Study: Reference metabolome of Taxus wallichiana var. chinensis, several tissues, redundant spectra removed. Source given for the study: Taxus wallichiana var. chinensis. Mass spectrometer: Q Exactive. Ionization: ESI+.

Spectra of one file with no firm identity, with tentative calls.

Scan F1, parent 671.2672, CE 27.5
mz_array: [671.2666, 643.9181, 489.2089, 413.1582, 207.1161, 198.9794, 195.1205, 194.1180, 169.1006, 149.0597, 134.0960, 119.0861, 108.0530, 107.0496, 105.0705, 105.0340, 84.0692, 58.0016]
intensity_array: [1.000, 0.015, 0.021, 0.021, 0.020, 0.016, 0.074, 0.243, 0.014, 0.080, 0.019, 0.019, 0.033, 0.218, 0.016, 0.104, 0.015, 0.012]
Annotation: Fragments with one fitting formula: 119.0861 C9H11+, 107.0496 C7H7O+.

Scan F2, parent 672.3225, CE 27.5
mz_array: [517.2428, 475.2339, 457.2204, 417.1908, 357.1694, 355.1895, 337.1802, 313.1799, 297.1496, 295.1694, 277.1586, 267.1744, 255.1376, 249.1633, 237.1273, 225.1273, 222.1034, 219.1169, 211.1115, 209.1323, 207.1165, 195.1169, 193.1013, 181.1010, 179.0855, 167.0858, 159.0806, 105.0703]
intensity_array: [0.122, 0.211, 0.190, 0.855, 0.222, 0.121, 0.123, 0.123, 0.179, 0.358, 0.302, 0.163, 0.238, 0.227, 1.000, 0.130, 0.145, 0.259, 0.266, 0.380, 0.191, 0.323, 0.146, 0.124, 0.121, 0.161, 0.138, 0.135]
annotation: [null, "C26H35O8+", null, "C23H29O7+", "C21H25O5+", null, "C22H25O3+", "C20H25O3+", "C19H21O3+", "C20H23O2+", "C20H21O+", "C19H23O+", "C17H19O2+", "C19H21+", "C17H17O+", "C16H17O+", "C16H14O+•", "C17H15+", "C15H15O+", "C16H17+", "C16H15+", "C15H15+", "C15H13+", "C14H13+", "C14H11+", "C13H11+", "C11H11O+", "C8H9+"]
Annotation: Tentative composition C32H50NO14+. (p = 0.84)

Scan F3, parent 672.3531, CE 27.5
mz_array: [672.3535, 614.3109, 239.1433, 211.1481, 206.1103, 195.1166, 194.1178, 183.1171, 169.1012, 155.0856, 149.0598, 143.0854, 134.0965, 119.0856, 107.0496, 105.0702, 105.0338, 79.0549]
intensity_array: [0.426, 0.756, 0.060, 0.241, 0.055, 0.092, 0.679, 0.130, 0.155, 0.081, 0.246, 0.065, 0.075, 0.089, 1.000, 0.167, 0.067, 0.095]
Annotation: Ranked ion formulas (unconfirmed): C40H50NO8+, score 0.58. If right, neutral C40H49NO8, [M+H]+. If C40H50NO8+: fragment formulas: 614.3109 C37H44NO7+, 239.1433 C17H19O+, 211.1481 C16H19+, 195.1166 C15H15+, 194.1178 C11H16NO2+, 183.1171 C14H15+, 169.1012 C13H13+, 155.0856 C12H11+, 149.0598 C9H9O2+, 143.0854 C11H11+, 134.0965 C9H12N+, 119.0856 C9H11+, 107.0496 C7H7O+, 105.0702 C8H9+, 105.0338 C7H5O+, 79.0549 C6H7+.

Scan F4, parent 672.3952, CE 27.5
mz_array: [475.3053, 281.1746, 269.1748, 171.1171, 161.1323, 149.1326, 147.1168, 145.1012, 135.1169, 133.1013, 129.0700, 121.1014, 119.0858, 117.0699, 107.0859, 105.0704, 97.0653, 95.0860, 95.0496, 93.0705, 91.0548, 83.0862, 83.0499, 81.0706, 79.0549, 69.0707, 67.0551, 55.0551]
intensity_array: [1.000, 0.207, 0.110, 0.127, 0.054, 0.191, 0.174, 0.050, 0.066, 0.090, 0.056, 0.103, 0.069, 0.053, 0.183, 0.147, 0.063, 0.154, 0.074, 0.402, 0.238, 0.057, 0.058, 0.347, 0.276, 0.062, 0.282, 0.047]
annotation: ["C28H43O6+", "C16H25O4+", "C15H25O4+", "C13H15+", "C12H17+", "C11H17+", "C11H15+", "C11H13+", "C10H15+", "C10H13+", "C10H9+", "C9H13+", "C9H11+", "C9H9+", "C8H11+", "C8H9+", "C6H9O+", "C7H11+", "C6H7O+", "C7H9+", "C7H7+", "C6H11+", "C5H7O+", "C6H9+", "C6H7+", "C5H9+", "C5H7+", "C4H7+"]
Annotation: Ion C34H58NO12+, likely [M+NH4]+ of C34H54O12; structure open. (p = 0.87)

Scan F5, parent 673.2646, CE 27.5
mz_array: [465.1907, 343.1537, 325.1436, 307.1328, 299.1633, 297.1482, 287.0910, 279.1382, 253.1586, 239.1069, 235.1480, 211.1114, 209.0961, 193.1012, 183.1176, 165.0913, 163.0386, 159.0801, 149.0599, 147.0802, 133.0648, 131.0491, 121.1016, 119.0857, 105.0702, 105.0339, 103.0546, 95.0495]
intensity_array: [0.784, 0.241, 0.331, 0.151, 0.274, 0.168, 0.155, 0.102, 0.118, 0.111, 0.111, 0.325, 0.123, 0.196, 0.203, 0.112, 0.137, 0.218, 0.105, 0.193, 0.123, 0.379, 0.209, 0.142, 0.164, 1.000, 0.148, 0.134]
annotation: ["C27H29O7+", "C20H23O5+", "C20H21O4+", "C20H19O3+", null, "C19H21O3+", "C16H15O5+", "C19H19O2+", "C18H21O+", "C16H15O2+", "C18H19+", "C15H15O+", "C15H13O+", "C15H13+", "C14H15+", "C10H13O2+", "C9H7O3+", "C11H11O+", "C9H9O2+", "C10H11O+", "C9H9O+", "C9H7O+", "C9H13+", "C9H11+", "C8H9+", "C7H5O+", "C8H7+", "C6H7O+"]
Annotation: Tentative composition C38H41O11+. Likely class: Prenol lipids. (p = 0.63)

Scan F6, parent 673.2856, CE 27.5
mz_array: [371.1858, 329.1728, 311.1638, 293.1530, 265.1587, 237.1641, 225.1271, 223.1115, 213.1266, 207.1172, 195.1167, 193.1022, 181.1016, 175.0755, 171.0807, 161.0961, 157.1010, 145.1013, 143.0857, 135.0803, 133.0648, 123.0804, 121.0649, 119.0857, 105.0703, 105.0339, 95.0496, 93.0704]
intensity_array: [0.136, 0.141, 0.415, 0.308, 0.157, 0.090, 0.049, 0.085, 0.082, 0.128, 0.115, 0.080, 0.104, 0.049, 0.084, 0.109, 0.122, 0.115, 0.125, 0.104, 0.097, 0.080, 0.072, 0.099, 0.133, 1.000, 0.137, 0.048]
annotation: ["C22H27O5+", null, "C20H23O3+", "C20H21O2+", "C19H21O+", "C18H21+", "C16H17O+", "C16H15O+", "C15H17O+", "C16H15+", "C15H15+", "C15H13+", "C14H13+", "C11H11O2+", "C12H11O+", "C11H13O+", "C12H13+", "C11H13+", "C11H11+", "C9H11O+", "C9H9O+", "C8H11O+", "C8H9O+", "C9H11+", "C8H9+", "C7H5O+", "C6H7O+", "C7H9+"]
Annotation: Ion C35H45O13+, likely [M+H]+ of C35H44O13; structure open. (p = 0.92).
Structure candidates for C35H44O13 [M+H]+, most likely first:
- Taxayunnansin A, CC(=O)OC1CC2OCC2(OC(C)=O)C2C(OC(C)=O)C3(C(C)(C)O)CC(O)C(C)=C3C(OC(=O)c3ccccc3)C(OC(C)=O)C12C 19%
- CC(=O)OC1CC2(O)C(OC(=O)c3ccccc3)C3C4(OC(C)=O)COC4CC(OC(C)=O)C3(C)C(O)C(OC(C)=O)C(=C1C)C2(C)C 7%
- CC(=O)OCC12OC(C)OC1CC(OC(C)=O)C1(C)C(=O)C(OC(C)=O)C3=C(C)C(O)CC(O)(C(OC(=O)c4ccccc4)C21)C3(C)C 3%
- not listed 71%

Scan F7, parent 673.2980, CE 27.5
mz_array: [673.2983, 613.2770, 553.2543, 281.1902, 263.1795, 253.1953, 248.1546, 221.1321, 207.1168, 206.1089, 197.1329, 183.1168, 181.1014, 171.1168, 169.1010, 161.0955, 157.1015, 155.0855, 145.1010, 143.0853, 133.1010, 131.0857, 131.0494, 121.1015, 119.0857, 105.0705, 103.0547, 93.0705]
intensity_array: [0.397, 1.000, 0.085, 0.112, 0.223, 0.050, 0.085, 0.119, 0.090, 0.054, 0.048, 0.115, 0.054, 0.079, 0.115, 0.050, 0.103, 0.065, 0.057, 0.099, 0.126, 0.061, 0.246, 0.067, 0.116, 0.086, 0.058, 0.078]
annotation: ["C37H46NaO10+ precursor", "C35H42NaO8+ (loss of C2H4O2)", null, "C20H25O+", "C20H23+", "C19H25+", null, "C17H17+", "C16H15+", null, "C15H17+", "C14H15+", "C14H13+", "C13H15+", "C13H13+", "C11H13O+", "C12H13+", "C12H11+", "C11H13+", "C11H11+", "C10H13+", "C10H11+", "C9H7O+", "C9H13+", "C9H11+", "C8H9+", "C8H7+", "C7H9+"]
Annotation: Ion C37H46NaO10+, likely [M+Na]+ of C37H46O10; structure open. Likely class: Prenol lipids. (p = 0.75).
Structure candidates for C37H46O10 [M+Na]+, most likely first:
- C=C1C(OC(C)=O)CCC2(C)C(OC(=O)C=Cc3ccccc3)C(OC(C)=O)C3=C(C)CC(OC(C)=O)C(C(OC(C)=O)C12)C3(C)C 38%
- C=C1C(OC(=O)C=Cc2ccccc2)CCC2(C)C(OC(C)=O)C(OC(C)=O)C3=C(C)C(OC(C)=O)CC(C(OC(C)=O)C12)C3(C)C 10%
- C=C1C(OC(C)=O)C(OC(=O)C=Cc2ccccc2)CC2(C)CC(OC(C)=O)C3=C(C)CC(OC(C)=O)C(C(OC(C)=O)C12)C3(C)C 4%
- CC(=O)OC1CC2C(OC(C)=O)C3C(COC(=O)C=Cc4ccccc4)=CCCC3(C)C(OC(C)=O)C(OC(C)=O)C(=C1C)C2(C)C 4%
- not listed 44%

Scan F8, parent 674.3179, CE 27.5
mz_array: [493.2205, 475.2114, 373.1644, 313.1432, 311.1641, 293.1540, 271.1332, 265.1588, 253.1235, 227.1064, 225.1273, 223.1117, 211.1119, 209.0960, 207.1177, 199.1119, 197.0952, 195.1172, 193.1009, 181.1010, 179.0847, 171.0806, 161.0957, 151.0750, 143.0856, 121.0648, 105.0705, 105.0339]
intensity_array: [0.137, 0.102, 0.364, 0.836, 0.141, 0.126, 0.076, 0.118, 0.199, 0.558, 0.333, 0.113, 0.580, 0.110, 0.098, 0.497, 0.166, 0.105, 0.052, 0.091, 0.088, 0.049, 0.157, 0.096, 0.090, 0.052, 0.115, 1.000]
annotation: [null, null, "C21H25O6+", "C19H21O4+", "C20H23O3+", "C20H21O2+", "C17H19O3+", "C19H21O+", null, "C15H15O2+", "C16H17O+", "C16H15O+", "C15H15O+", "C15H13O+", "C16H15+", "C14H15O+", null, "C15H15+", "C15H13+", "C14H13+", "C14H11+", "C12H11O+", "C11H13O+", "C9H11O2+", "C11H11+", "C8H9O+", "C8H9+", "C7H5O+"]
Annotation: Tentative composition C35H48NO12+. (p = 0.60).
Structure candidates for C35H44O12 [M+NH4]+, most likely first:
- Deacetylserrulatin B, CC(=O)OC1C(OC(C)=O)C(C)(C)C=CC(C)C(=O)C2(OC(C)=O)CC(C)C(OC(=O)c3ccccc3)C2=CC(C)(O)C1OC(C)=O 20%
- C=C1C(OC(=O)c2ccccc2)C(OC(C)=O)C(OC(C)=O)C(C)(C)C=CC(C)C(=O)C2(OC(C)=O)CC(C)C(O)C2C1OC(C)=O 3%
- not listed 77%

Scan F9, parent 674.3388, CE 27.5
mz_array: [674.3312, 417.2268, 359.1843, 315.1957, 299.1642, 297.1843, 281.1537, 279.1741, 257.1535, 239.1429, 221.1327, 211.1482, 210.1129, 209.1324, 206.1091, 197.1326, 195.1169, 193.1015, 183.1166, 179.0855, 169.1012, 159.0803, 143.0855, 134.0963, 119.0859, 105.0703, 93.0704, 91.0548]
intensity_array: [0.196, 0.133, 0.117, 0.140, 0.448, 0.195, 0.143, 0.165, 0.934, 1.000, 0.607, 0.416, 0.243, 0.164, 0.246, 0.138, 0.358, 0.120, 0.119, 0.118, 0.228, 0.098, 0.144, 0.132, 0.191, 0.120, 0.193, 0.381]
annotation: ["C32H52NO14+ precursor", "C24H33O6+", null, "C20H27O3+", "C19H23O3+", "C20H25O2+", "C19H21O2+", "C20H23O+", "C17H21O2+", "C17H19O+", "C17H17+", "C16H19+", "C11H16NO3+", "C16H17+", "C16H14+•", "C15H17+", "C15H15+", "C15H13+", "C14H15+", "C14H11+", "C13H13+", "C11H11O+", "C11H11+", null, "C9H11+", "C8H9+", "C7H9+", "C7H7+"]
Annotation: Tentative composition C32H52NO14+. (p = 0.63)

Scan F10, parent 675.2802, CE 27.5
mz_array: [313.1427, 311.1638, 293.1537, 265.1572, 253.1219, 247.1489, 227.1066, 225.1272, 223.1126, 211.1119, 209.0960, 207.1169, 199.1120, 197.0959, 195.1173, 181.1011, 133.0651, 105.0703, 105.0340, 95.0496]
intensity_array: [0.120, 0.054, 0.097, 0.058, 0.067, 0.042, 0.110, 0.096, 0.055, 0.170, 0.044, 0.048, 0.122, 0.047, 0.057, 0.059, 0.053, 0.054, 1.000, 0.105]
annotation: ["C19H21O4+", "C20H23O3+", "C20H21O2+", null, "C17H17O2+", "C19H19+", "C15H15O2+", "C16H17O+", "C16H15O+", "C15H15O+", "C15H13O+", "C16H15+", "C14H15O+", "C14H13O+", "C15H15+", "C14H13+", "C9H9O+", "C8H9+", "C7H5O+", "C6H7O+"]
Annotation: Ion C38H43O11+, likely [M+H]+ of C38H42O11; structure open. (p = 0.81)

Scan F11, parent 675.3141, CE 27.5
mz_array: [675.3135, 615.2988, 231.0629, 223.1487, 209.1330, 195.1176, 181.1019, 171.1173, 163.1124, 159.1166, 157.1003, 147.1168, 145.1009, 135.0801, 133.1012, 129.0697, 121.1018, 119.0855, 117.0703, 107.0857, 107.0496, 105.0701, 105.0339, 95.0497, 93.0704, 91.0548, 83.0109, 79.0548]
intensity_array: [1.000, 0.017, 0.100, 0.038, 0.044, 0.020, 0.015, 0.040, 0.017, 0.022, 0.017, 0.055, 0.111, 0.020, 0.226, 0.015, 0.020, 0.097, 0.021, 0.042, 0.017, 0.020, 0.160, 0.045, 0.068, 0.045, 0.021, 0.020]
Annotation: Fragments with one fitting formula: 171.1173 C13H15+, 159.1166 C12H15+, 147.1168 C11H15+, 145.1009 C11H13+, 135.0801 C9H11O+, 133.1012 C10H13+, 129.0697 C10H9+, 121.1018 C9H13+, 119.0855 C9H11+, 117.0703 C9H9+, 107.0857 C8H11+, 107.0496 C7H7O+, 105.0701 C8H9+, 95.0497 C6H7O+, 93.0704 C7H9+, 91.0548 C7H7+. Possible markers: 91.0548 (benzyl or tropylium). Ranked ion formulas (unconfirmed): C37H48NaO10+, score 0.29.

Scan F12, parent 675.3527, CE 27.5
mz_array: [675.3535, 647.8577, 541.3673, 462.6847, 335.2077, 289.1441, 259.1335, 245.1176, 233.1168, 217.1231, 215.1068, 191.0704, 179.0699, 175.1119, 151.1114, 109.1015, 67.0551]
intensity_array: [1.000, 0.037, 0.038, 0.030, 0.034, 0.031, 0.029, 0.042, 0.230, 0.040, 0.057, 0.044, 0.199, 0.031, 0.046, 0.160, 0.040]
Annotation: Fragments with one fitting formula: 151.1114 C10H15O+, 109.1015 C8H13+.

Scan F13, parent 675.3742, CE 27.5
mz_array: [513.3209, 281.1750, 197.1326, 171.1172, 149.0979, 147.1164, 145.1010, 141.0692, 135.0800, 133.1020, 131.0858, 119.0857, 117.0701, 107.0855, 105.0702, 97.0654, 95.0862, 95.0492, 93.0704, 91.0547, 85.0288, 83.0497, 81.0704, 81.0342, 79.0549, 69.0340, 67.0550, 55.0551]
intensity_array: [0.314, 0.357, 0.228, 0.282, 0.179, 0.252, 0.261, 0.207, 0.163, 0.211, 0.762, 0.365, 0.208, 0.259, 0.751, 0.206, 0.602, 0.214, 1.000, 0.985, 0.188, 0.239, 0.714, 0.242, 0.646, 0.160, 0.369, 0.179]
annotation: ["C31H45O6+", "C16H25O4+", "C15H17+", "C13H15+", null, "C11H15+", "C11H13+", "C11H9+", "C9H11O+", "C10H13+", "C10H11+", "C9H11+", "C9H9+", "C8H11+", "C8H9+", "C6H9O+", "C7H11+", "C6H7O+", "C7H9+", "C7H7+", "C4H5O2+", "C5H7O+", "C6H9+", "C5H5O+", "C6H7+", "C4H5O+", "C5H7+", "C4H7+"]
Annotation: Ion C37H55O11+, likely [M+H]+ of C37H54O11; structure open. (p = 0.72).
Structure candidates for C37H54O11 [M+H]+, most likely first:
- CCCCC1(OC(=O)CCC(=O)O)CCC2(CCC(C)C(CC=C(C)C=CC(OC)C(C)C=CC(=O)O)O2)OC1C=CC(C)=CC(=O)O 14%
- Reveromycin C, CC(C=CC(O)C(C)C=CC(=O)O)=CCC1OC2(CCC1C)CCC(CCC(C)C)(OC(=O)CCC(=O)O)C(C=CC(C)=CC(=O)O)O2 11%
- CCCCC1(OC(=O)CCC(=O)O)CCC2(CCC(C)C(CC=C(C)C=CC(O)C(C)C=CC(=O)OC)O2)OC1C=CC(C)=CC(=O)O 9%
- Reveromycin D, CCCCCC1(OC(=O)CCC(=O)O)CCC2(CCC(C)C(CC=C(C)C=CC(O)C(C)C=CC(=O)O)O2)OC1C=CC(C)=CC(=O)O 8%
- CCCCC1(OC(=O)CCC(=O)O)CCC2(CCC(C)C(CC=C(C)C=CC(O)C(C)C=CC(=O)O)O2)OC1C=CC(C)=CC(=O)OC 4%
- not listed 54%

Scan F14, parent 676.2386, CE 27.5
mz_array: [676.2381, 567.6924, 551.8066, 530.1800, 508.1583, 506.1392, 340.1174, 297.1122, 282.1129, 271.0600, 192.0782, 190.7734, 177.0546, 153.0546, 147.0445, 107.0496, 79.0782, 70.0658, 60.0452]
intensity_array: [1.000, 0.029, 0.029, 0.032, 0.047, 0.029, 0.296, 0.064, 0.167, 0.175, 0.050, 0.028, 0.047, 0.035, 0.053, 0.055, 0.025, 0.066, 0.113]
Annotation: Losses from the precursor: C6H10O4 to 530.1800. Ranked ion formulas (unconfirmed): C36H38NO12+, score 0.64. If C36H38NO12+: assigned ions: 530.1800 C30H28NO8+, 340.1174 C19H18NO5+, 297.1122 C18H17O4+, 282.1129 C17H16NO3+, 271.0600 C15H11O5+, 177.0546 C10H9O3+, 153.0546 C8H9O3+, 147.0445 C9H7O2+, 107.0496 C7H7O+, 70.0658 C4H8N+, 60.0452 C2H6NO+.

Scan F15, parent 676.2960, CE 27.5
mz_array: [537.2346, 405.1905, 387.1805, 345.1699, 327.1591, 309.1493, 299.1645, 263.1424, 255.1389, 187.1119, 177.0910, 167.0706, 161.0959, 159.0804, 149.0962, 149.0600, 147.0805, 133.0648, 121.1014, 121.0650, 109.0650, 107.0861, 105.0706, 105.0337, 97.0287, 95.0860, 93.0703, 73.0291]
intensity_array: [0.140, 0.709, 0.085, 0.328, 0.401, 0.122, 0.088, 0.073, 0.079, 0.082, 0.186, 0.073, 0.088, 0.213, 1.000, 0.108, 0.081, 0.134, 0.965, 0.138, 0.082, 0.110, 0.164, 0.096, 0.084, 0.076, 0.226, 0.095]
annotation: ["C27H37O11+", "C22H29O7+", "C22H27O6+", "C20H25O5+", "C20H23O4+", "C20H21O3+", "C19H23O3+", "C19H19O+", "C17H19O2+", "C13H15O+", "C11H13O2+", "C9H11O3+", "C11H13O+", "C11H11O+", "C10H13O+", "C9H9O2+", "C10H11O+", "C9H9O+", "C9H13+", "C8H9O+", "C7H9O+", "C8H11+", "C8H9+", "C7H5O+", "C5H5O2+", "C7H11+", "C7H9+", "C3H5O2+"]
Annotation: Tentative composition C34H46NO13+. (p = 0.83)

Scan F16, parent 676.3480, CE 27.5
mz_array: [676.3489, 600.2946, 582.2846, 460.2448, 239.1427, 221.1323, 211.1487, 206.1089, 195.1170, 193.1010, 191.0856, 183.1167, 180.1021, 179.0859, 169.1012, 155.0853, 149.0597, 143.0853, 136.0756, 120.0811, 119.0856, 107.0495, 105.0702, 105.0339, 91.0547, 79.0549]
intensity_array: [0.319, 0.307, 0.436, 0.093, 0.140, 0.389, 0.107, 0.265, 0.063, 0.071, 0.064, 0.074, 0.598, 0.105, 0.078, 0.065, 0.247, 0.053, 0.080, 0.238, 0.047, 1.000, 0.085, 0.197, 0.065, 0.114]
annotation: ["C39H50NO9+ precursor", "C36H42NO7+ (loss of C3H8O2)", "C36H40NO6+ (loss of C3H10O3)", null, "C17H19O+", "C17H17+", "C16H19+", "C16H14+•", "C15H15+", "C15H13+", "C15H11+", "C14H15+", "C10H14NO2+", "C14H11+", "C13H13+", "C12H11+", "C9H9O2+", "C11H11+", "C8H10NO+", "C8H10N+", "C9H11+", "C7H7O+", "C8H9+", "C7H5O+", "C7H7+", "C6H7+"]
Annotation: Tentative composition C39H50NO9+. (p = 0.58)

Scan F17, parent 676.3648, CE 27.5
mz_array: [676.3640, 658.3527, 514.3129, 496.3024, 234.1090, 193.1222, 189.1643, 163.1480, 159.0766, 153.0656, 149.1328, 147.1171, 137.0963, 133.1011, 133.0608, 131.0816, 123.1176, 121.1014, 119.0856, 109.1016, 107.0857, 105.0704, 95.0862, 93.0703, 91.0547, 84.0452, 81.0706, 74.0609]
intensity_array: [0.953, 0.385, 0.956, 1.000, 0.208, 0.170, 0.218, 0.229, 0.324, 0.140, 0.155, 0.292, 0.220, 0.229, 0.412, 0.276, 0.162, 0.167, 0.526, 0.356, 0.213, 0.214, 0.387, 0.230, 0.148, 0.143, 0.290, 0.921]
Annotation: Losses from the precursor: C6H10O5 to 514.3129, C6H12O6 to 496.3024. Fragments with one fitting formula: 163.1480 C12H19+, 159.0766 C6H11N2O3+, 153.0656 C7H9N2O2+, 149.1328 C11H17+, 147.1171 C11H15+, 137.0963 C9H13O+, 133.1011 C10H13+, 131.0816 C5H11N2O2+, 121.1014 C9H13+, 119.0856 C9H11+, 109.1016 C8H13+, 107.0857 C8H11+, 105.0704 C8H9+, 93.0703 C7H9+, 91.0547 C7H7+.

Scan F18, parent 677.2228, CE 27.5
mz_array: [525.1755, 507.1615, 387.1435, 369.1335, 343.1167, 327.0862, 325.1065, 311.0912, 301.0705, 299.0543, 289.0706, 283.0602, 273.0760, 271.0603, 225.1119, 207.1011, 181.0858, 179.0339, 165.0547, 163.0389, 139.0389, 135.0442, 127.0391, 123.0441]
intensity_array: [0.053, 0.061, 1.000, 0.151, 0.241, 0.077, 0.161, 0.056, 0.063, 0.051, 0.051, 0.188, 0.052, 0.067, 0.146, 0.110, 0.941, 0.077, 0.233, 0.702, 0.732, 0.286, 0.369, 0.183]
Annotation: Fragments with one fitting formula: 139.0389 C7H7O3+, 127.0391 C6H7O3+, 123.0441 C7H7O2+.

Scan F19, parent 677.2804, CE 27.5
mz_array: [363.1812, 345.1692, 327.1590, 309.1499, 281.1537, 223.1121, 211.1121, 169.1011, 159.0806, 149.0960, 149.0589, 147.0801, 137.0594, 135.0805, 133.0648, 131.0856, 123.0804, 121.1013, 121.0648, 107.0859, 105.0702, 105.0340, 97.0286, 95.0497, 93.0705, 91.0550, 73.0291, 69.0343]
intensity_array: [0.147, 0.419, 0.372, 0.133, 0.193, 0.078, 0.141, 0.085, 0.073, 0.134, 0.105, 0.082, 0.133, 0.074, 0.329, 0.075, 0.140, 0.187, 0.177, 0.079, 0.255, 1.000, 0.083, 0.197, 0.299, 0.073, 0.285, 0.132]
annotation: ["C20H27O6+", "C20H25O5+", "C20H23O4+", null, "C19H21O2+", "C16H15O+", "C15H15O+", "C13H13+", "C11H11O+", "C10H13O+", "C9H9O2+", "C10H11O+", "C8H9O2+", "C9H11O+", "C9H9O+", "C10H11+", "C8H11O+", "C9H13+", "C8H9O+", "C8H11+", "C8H9+", "C7H5O+", "C5H5O2+", "C6H7O+", "C7H9+", "C7H7+", "C3H5O2+", "C4H5O+"]
Annotation: Tentatively 7-Xylosyl-10-deacetylbaccatin III, CC(=O)OC12COC1CC(OC1OCC(O)C(O)C1O)C1(C)C(=O)C(O)C3=C(C)C(O)CC(O)(C(OC(=O)c4ccccc4)C21)C3(C)C or a related isomer (C34H44O14, [M+H]+). (p = 0.51).
Structure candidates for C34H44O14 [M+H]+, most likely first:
- 7-Xylosyl-10-deacetylbaccatin III, CC(=O)OC12COC1CC(OC1OCC(O)C(O)C1O)C1(C)C(=O)C(O)C3=C(C)C(O)CC(O)(C(OC(=O)c4ccccc4)C21)C3(C)C 25%
- CC(=O)OC12COC1CC(OC1OC(CO)C(O)C1O)C1(C)C(=O)C(O)C3=C(C)C(O)CC(O)(C(OC(=O)c4ccccc4)C21)C3(C)C 5%
- CC(=O)OC12COC1CC(O)C1(C)C(=O)C(O)C3=C(C)C(OC4OCC(O)C(O)C4O)CC(O)(C(OC(=O)c4ccccc4)C21)C3(C)C (in silico) 4%
- CC(=O)OC12COC1CC(O)C1(C)C(=O)C(OC3OCC(O)C(O)C3O)C3=C(C)C(O)CC(O)(C(OC(=O)c4ccccc4)C21)C3(C)C (in silico) 3%
- not listed 63%
